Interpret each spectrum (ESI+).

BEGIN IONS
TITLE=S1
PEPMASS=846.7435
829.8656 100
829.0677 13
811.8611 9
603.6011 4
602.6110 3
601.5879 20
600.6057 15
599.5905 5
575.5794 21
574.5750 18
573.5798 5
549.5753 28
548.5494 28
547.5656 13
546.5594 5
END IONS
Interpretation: Ion formula probably C53H98NO6+. The selected precursor is its M+2 isotope peak. Elutes at 1606 s.

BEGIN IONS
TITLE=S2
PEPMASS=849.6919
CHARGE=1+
849.6937 100 C53H94NaO6+ precursor
622.4885 1
621.4853 10 C39H66NaO4+
600.5076 1
599.5037 7 C39H67O4+
595.4701 5
593.4555 1 C37H62NaO4+
573.4877 4 C37H65O4+
571.4707 2
570.4581 2
569.4541 17
567.4398 2
549.4862 1
548.4756 2
547.4725 16 C35H63O4+
545.4559 1
303.2296 1 C18H32NaO2+
263.2368 1 C18H31O+
211.2055 1 C14H27O+
123.1168 1 C9H15+
109.1011 1 C8H13+
95.0853 1 C7H11+
END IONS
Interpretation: Ion formula probably C53H94NaO6+. Elutes at 1609 s.

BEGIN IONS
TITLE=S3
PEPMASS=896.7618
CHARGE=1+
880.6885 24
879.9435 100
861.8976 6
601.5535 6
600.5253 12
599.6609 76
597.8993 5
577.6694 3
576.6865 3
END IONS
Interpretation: Ion formula probably C57H100NO6+. The selected precursor is its M+2 isotope peak. Elutes at 1611 s.

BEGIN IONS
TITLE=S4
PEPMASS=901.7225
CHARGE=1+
901.7259 100 C57H98NaO6+ precursor
623.4962 4
622.4892 17
621.4855 45
619.4717 2
601.5140 3
600.5077 13
599.5042 35 C39H67O4+
597.4883 1
303.2296 3 C18H32NaO2+
263.2370 4 C18H31O+
135.1169 1
123.1168 2 C9H15+
121.1012 2
109.1011 2 C8H13+
95.0853 4 C7H11+
END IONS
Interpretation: Ion formula probably C57H98NaO6+. Elutes at 1613 s.

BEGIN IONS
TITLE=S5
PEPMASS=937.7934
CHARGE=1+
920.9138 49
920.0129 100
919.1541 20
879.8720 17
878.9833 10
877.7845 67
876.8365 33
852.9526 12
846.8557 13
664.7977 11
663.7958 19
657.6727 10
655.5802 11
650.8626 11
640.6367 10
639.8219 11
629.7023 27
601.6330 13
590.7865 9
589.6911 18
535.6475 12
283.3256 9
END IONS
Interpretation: Ion formula probably C59H105N2O6+. Another ion of the same compound would help confirm this. Elutes at 1615 s.

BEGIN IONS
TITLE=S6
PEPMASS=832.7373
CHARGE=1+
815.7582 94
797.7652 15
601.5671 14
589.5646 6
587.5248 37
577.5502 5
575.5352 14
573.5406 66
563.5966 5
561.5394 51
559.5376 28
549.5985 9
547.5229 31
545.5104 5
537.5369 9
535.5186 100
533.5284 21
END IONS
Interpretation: Ion formula probably C52H98NO6+. Elutes at 1621 s.

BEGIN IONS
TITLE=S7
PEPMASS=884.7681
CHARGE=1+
867.7693 100 C56H101NO5+•
849.7546 7
601.5516 6
599.5499 34
589.5317 8
587.5365 45
585.5566 11
575.5244 4
END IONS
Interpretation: Ion formula probably C56H102NO6+. This scan alone may not settle the call. Elutes at 1626 s.

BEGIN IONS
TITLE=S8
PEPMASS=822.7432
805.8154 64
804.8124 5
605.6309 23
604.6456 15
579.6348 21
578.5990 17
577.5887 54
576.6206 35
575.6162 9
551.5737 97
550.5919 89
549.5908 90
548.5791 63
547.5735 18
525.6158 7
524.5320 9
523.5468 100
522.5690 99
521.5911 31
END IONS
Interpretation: Ion formula probably C51H98NO6+. The selected precursor is its M+2 isotope peak. Elutes at 1632 s.

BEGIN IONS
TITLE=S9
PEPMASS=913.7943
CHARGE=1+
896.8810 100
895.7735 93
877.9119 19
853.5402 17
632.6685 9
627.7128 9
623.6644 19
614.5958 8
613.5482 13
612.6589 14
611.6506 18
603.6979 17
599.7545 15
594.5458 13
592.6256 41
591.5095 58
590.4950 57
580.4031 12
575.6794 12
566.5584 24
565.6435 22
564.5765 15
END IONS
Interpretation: Ion formula probably C57H105N2O6+. Another ion of the same compound would help confirm this. Elutes at 1641 s.

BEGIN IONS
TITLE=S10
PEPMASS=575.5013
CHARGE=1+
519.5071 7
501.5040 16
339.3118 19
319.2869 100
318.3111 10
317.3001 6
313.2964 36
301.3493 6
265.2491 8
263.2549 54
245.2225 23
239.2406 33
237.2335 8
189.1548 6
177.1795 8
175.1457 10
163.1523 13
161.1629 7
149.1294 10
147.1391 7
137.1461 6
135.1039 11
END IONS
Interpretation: Composition C37H67O4+; not identified further. This scan alone may not settle the call. Elutes at 1643 s.

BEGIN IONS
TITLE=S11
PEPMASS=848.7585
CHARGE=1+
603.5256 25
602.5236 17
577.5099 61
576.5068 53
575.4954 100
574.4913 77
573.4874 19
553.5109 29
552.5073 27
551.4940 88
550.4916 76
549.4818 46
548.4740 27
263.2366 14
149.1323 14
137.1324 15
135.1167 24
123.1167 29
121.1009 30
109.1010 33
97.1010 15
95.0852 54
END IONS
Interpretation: Composition C53H100NO6+; not identified further. The selected precursor is its M+2 isotope peak. Elutes at 1644 s.

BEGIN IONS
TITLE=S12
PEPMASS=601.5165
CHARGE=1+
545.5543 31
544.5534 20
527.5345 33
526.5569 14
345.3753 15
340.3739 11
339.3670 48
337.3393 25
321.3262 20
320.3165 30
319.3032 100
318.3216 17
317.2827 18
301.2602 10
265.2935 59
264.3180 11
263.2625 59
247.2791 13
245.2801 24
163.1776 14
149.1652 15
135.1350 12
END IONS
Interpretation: Ion formula probably C39H69O4+. This scan alone may not settle the call. Elutes at 1646 s.

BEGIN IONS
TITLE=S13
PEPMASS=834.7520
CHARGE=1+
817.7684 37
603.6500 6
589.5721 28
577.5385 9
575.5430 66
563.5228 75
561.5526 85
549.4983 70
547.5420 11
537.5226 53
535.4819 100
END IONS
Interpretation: Ion formula probably C52H100NO6+. Elutes at 1648 s.

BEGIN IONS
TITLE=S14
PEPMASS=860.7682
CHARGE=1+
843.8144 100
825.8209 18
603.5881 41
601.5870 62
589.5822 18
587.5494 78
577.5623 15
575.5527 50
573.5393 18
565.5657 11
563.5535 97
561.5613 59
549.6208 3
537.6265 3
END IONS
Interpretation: Ion formula probably C54H102NO6+. This scan alone may not settle the call. Elutes at 1658 s.

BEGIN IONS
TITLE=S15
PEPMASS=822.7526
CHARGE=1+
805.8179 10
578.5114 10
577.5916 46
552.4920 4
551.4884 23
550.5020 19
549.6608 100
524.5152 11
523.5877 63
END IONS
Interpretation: Ion formula probably C51H100NO6+. Elutes at 1660 s.

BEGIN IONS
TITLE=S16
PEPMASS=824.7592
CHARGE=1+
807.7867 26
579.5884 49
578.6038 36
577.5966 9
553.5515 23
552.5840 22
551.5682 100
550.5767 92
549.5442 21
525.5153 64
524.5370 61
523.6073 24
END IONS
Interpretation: Ion formula probably C51H100NO6+. The selected precursor is its M+2 isotope peak. Elutes at 1664 s.

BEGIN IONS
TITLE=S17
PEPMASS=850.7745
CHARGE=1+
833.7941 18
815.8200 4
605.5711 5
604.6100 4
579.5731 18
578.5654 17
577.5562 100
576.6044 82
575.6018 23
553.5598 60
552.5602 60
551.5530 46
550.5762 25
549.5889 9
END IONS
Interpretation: Ion formula probably C53H102NO6+. The selected precursor is its M+2 isotope peak. Elutes at 1670 s.

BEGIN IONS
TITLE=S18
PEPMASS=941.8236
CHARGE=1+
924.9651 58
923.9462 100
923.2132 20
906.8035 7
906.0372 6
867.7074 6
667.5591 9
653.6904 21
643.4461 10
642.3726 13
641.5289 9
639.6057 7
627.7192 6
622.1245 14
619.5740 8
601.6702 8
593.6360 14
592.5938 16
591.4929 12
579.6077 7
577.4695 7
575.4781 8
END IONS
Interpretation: Ion formula probably C59H109N2O6+. Another ion of the same compound would help confirm this. Elutes at 1670 s.

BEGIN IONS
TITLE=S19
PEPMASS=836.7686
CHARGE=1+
819.8619 13
591.6188 8
577.6150 48
565.5803 9
563.5750 100 C38H75O2+
551.6129 25 C38H79O+
549.5564 16
537.5633 78
END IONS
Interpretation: Composition C52H102NO6+; not identified further. Class: Glycerolipids. This scan alone may not settle the call. Elutes at 1678 s.

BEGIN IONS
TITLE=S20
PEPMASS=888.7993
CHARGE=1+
871.8494 75
853.8581 10
615.6058 20 C42H79O2+
603.5920 30
601.5950 97
591.5921 79
589.5899 100 C40H77O2+
587.5880 8
577.6107 5
575.5746 10 C39H75O2+
END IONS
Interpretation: Ion formula probably C56H106NO6+. This scan alone may not settle the call. Elutes at 1684 s.

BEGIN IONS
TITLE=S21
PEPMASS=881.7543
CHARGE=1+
863.8713 6
626.5822 4
625.6359 70
607.6887 6
606.6356 8
605.6832 5
603.6288 5
600.6082 6
599.6102 100
581.6215 8 C39H81O2+
580.6364 14
579.6231 10
578.6269 4
577.6075 8
END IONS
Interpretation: C55H102NaO6+; most likely C55H102O6 as [M+Na]+. No structure assigned. This scan alone may not settle the call. Elutes at 1694 s.

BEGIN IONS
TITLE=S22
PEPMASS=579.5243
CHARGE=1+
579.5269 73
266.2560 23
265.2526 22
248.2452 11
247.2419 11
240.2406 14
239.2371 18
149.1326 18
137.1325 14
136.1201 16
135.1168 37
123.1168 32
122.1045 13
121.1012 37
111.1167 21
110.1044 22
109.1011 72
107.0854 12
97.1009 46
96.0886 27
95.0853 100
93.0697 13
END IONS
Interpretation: Small ions: 149.1326 C11H17+, 137.1325 C10H17+, 135.1168 C10H15+, 123.1168 C9H15+, 121.1012 C9H13+, 111.1167 C8H15+, 109.1011 C8H13+, 107.0854 C8H11+, 97.1009 C7H13+, 95.0853 C7H11+, 93.0697 C7H9+. Elutes at 1694 s.

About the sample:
MS platform: LTQ Velos ETD
Sample: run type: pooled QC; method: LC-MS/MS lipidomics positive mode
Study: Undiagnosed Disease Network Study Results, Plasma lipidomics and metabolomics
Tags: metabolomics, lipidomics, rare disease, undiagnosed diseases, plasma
